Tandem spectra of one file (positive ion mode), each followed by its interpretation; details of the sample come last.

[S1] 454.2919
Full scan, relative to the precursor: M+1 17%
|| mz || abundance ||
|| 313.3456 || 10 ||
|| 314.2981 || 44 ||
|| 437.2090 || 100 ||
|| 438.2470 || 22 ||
Ion formula probably C21H45NO7P+. Much of the strong signal is not assigned to this ion. RT 83.8 min. CE 35.

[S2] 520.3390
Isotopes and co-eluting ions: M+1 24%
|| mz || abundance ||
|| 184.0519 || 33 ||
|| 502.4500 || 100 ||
Ion formula probably C26H51NO7P+. Much of the strong signal is not assigned to this ion. RT 83.7 min. CE 35.

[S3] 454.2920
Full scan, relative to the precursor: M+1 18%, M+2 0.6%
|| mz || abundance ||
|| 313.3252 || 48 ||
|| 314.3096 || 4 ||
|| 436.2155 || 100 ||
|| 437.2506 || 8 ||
Ion formula probably C21H45NO7P+. This scan alone may not settle the call. Much of the strong signal is not assigned to this ion. RT 84.0 min. CE 35.

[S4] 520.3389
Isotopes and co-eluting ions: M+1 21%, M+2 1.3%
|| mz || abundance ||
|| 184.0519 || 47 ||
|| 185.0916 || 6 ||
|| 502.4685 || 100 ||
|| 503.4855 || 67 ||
Ion formula probably C26H51NO7P+. This scan alone may not settle the call. Much of the strong signal is not assigned to this ion. RT 83.8 min. CE 35.

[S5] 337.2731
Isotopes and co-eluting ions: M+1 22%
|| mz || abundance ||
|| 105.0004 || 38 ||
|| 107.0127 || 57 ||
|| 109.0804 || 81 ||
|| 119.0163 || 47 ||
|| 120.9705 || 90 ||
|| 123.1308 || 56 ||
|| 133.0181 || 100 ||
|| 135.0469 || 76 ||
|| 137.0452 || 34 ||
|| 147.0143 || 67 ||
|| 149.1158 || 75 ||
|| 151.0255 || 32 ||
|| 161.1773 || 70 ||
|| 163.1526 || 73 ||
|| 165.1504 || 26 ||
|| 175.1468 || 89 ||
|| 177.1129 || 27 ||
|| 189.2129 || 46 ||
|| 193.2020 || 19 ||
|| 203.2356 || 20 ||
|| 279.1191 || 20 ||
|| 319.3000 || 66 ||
Ion formula probably C21H37O3+. This scan alone may not settle the call. Much of the strong signal is not assigned to this ion. RT 83.7 min. CE 35.

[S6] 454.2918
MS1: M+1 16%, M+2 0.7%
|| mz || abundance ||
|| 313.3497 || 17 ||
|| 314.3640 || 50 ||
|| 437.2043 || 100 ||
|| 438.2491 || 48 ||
Ion formula probably C21H45NO7P+. Much of the strong signal is not assigned to this ion. RT 83.8 min. CE 35.

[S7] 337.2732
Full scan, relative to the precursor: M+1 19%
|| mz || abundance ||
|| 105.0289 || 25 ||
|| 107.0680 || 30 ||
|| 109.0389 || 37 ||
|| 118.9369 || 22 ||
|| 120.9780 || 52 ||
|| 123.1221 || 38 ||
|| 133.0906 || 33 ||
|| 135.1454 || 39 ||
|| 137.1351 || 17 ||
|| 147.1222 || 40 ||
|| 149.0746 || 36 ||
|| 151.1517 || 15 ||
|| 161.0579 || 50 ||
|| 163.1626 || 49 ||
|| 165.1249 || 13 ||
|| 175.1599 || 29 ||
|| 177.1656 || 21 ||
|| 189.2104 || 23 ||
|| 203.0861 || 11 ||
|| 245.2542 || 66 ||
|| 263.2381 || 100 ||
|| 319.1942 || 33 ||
Ion formula probably C21H37O3+. Much of the strong signal is not assigned to this ion. RT 84.0 min. CE 35.

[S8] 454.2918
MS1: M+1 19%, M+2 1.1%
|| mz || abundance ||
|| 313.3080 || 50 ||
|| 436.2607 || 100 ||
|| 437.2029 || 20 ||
Ion formula probably C21H45NO7P+. RT 84.0 min. CE 35.

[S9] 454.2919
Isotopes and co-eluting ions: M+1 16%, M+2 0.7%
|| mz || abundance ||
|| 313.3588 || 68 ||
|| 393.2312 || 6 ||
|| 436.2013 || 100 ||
Ion formula probably C21H45NO7P+. This scan alone may not settle the call. Much of the strong signal is not assigned to this ion. RT 83.9 min. CE 35.

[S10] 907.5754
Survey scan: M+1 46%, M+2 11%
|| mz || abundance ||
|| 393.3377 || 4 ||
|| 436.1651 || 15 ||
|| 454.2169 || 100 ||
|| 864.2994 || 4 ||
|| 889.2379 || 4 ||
Ion formula probably C42H89N2O14P2+. This ion alone may not settle the call. RT 83.7 min. CE 35.

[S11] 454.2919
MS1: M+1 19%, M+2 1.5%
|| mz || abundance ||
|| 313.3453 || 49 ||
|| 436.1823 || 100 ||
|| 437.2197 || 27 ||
Ion formula probably C21H45NO7P+. This scan alone may not settle the call. Much of the strong signal is not assigned to this ion. RT 83.6 min. CE 35.

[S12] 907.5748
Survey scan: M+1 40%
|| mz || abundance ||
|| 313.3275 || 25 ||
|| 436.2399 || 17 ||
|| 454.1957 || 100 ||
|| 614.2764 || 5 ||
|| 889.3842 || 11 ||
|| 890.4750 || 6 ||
Tentatively the lipid LPE 16:0 (C21H44NO7P, [2M+H]+). This ion alone may not settle the call. RT 83.7 min. CE 35.
Annotated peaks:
- 454.1957 = C15H38NO10P2+

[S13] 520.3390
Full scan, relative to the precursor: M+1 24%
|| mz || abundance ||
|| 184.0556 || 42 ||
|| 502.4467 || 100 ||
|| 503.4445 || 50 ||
Ion formula probably C26H51NO7P+. This scan alone may not settle the call. Much of the strong signal is not assigned to this ion. RT 83.7 min. CE 35.

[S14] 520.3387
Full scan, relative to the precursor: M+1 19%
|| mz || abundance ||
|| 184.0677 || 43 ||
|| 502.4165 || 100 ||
Ion formula probably C26H51NO7P+. This scan alone may not settle the call. Much of the strong signal is not assigned to this ion. RT 84.0 min. CE 35.

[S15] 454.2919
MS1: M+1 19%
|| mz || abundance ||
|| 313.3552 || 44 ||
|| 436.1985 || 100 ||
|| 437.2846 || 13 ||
Ion formula probably C21H45NO7P+. This scan alone may not settle the call. Much of the strong signal is not assigned to this ion. RT 83.9 min. CE 35.

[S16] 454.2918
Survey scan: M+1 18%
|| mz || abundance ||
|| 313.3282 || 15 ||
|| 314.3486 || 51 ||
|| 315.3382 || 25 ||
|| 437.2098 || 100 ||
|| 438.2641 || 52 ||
Ion formula probably C21H45NO7P+. This scan alone may not settle the call. Much of the strong signal is not assigned to this ion. RT 83.7 min. CE 35.

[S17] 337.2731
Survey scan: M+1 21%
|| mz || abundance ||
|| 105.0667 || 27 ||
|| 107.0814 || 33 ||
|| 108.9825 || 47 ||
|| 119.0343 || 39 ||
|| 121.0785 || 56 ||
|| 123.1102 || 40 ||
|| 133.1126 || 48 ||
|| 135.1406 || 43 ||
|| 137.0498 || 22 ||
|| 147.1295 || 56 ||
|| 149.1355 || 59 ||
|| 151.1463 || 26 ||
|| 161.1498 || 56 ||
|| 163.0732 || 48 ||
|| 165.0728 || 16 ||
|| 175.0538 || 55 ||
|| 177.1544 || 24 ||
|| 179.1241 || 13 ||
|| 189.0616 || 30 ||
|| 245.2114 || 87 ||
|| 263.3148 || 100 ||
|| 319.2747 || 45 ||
Ion formula probably C21H37O3+. This scan alone may not settle the call. Much of the strong signal is not assigned to this ion. RT 84.0 min. CE 35.

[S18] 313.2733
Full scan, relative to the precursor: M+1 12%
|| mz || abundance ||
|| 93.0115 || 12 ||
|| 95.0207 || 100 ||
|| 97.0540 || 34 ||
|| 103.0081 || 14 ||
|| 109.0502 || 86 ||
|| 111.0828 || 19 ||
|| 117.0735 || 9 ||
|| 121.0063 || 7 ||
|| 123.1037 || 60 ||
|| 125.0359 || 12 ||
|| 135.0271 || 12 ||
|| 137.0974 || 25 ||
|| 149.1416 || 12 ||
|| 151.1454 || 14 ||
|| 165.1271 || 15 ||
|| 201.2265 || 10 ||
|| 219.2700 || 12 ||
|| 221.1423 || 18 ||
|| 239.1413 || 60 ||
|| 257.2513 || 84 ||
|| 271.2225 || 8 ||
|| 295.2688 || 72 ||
Ion formula probably C19H37O3+. This scan alone may not settle the call. Much of the strong signal is not assigned to this ion. RT 83.8 min. CE 35.

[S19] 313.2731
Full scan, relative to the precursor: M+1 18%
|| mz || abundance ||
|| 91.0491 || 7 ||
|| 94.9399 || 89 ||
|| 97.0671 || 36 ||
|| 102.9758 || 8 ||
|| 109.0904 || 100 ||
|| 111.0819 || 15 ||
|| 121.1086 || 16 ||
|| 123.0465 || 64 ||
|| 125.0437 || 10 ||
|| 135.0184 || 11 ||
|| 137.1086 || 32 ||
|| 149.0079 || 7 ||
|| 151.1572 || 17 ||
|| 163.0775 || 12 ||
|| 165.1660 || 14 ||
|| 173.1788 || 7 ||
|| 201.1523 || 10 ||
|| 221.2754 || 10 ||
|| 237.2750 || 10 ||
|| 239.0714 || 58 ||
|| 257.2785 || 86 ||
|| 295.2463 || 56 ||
Ion formula probably C19H37O3+. This scan alone may not settle the call. Much of the strong signal is not assigned to this ion. RT 83.8 min. CE 35.

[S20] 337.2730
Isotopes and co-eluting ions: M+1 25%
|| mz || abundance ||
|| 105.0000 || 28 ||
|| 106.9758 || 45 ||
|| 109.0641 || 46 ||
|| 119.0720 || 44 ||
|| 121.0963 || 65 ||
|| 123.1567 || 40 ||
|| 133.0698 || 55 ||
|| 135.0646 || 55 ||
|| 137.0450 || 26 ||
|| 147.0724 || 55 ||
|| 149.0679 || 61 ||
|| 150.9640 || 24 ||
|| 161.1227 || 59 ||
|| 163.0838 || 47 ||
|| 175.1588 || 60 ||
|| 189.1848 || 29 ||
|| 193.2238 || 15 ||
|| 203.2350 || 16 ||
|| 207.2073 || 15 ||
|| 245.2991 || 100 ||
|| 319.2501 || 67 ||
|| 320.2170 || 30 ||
Ion formula probably C21H37O3+. This scan alone may not settle the call. Much of the strong signal is not assigned to this ion. RT 83.6 min. CE 35.

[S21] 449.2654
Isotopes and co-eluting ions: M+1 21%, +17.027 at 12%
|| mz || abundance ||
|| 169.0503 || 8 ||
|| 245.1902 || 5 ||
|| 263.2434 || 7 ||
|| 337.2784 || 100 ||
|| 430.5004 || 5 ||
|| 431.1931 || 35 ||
Ion formula probably C22H42O7P+. Much of the strong signal is not assigned to this ion. RT 83.9 min. CE 35.

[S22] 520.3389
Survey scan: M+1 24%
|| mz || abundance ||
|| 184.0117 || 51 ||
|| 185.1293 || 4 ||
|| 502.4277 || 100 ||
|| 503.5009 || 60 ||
Ion formula probably C26H51NO7P+. This scan alone may not settle the call. Much of the strong signal is not assigned to this ion. RT 83.7 min. CE 35.

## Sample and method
Listed for the study as a whole: Petroselinum crispum, blank sample
Instrument: LTQ-FT (Thermo Fisher Scientific)
Sample: cultivar: Paramount; organism: Petroselinum crispum; treatment: cultivation shelf grown
Project: LC-MS analysis of parsley
